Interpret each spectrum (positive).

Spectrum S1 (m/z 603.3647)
strong (>30%): 313.1785
medium (5-30%): 53.0459 145.1030 157.0877 184.0645 198.9727 200.9712 227.1415 231.1464 232.0660 275.1012 289.1360 307.2296 314.1775 315.1401 315.2883 [C19H39O3+] 317.2856 [C22H37O+] 322.2833 323.1975 [C20H28NaO2+] 328.0757 331.1913 [C20H27O4+] 342.2343 347.3426 349.2142 349.2419 368.9973 381.3015 [C23H41O4+] 407.1528 417.1808 421.3486 [C30H45O+] 431.3440 482.1866 483.2566 511.4563 513.4632 548.4377
Composition C36H52NaO6+; not identified further. This scan alone may not settle the call. RT 454 s.

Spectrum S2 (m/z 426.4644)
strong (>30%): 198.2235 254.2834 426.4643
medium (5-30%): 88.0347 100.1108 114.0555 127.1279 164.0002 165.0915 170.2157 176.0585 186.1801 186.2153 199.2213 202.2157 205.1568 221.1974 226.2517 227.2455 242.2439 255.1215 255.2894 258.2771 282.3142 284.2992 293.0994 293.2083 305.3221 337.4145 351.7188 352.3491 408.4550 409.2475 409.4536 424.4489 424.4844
Ion formula probably C28H60NO+. This scan alone may not settle the call. RT 651 s.

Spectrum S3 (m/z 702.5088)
strong (>30%): 184.0724 [C5H15NO4P+]
medium (5-30%): 337.2730 [C21H37O3+] 561.4841 [C36H65O4+] 563.5004 [C36H67O4+] 564.5084
weak (<5%): 64.9982 83.0605 84.0143 95.0902 98.9787 100.1150 104.0167 104.1100 123.1151 124.0808 124.9972 177.0889 185.0779 219.2100 233.2178 239.2424 263.2403 265.2667 266.2811 294.2768 338.9873 339.3058 371.3029 532.5131 560.5034 562.4914 565.5099 687.6217
Ion formula probably C38H73NO8P+. RT 531 s.

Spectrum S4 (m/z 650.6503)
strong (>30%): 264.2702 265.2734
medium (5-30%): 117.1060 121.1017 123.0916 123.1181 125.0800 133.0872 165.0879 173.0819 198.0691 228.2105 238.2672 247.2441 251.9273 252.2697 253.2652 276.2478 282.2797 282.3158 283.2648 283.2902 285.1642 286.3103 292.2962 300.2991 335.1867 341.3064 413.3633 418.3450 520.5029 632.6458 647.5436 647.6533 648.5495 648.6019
Low-mass fragments fit 123.0916 C7H11N2+, 121.1017 C9H13+. RT 670 s.

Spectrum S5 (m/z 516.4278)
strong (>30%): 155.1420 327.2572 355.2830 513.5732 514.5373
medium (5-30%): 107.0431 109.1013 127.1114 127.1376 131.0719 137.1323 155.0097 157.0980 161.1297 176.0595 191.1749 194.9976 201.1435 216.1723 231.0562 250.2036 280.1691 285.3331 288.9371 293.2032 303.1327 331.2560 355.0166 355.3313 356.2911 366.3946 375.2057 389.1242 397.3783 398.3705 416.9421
Ion formula probably C29H58NO6+. This scan alone may not settle the call. Much of the strong signal is not assigned to this ion. RT 605 s.

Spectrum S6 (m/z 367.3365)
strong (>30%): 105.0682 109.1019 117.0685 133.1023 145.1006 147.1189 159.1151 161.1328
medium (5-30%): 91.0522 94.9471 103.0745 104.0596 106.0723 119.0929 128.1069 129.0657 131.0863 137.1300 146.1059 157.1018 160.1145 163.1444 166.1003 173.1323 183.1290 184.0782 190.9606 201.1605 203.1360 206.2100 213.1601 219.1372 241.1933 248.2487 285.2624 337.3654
Ion formula probably C27H43+. This scan alone may not settle the call. Much of the strong signal is not assigned to this ion. RT 511 s.

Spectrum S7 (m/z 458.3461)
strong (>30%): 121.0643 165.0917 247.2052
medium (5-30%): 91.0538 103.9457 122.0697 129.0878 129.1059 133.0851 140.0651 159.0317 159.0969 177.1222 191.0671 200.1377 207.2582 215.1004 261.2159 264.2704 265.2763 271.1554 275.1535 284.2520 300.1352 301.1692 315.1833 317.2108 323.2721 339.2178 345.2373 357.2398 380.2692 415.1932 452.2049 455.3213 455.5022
Ion formula probably C25H48NO6+. Much of the strong signal is not assigned to this ion. RT 405 s.

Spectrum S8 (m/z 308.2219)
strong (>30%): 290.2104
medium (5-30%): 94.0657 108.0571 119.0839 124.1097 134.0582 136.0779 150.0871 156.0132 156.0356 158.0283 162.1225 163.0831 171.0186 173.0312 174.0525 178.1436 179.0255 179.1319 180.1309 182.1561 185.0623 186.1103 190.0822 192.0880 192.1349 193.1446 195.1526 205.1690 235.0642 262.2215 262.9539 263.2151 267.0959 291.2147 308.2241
Ion C18H30NO3+, likely [M+H]+ of C18H29NO3; structure open. RT 255 s.

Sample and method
Source given for the study: Pseudomonas aeruginosa group
Instrument: maXis
Study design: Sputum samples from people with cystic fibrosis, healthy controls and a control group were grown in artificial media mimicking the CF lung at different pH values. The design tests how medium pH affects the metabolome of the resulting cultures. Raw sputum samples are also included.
Health: cystic fibrosis
Material: sputum culture in artificial CF medium
Setting: pH 6.5
Study: WinCF pH Experiments
Repository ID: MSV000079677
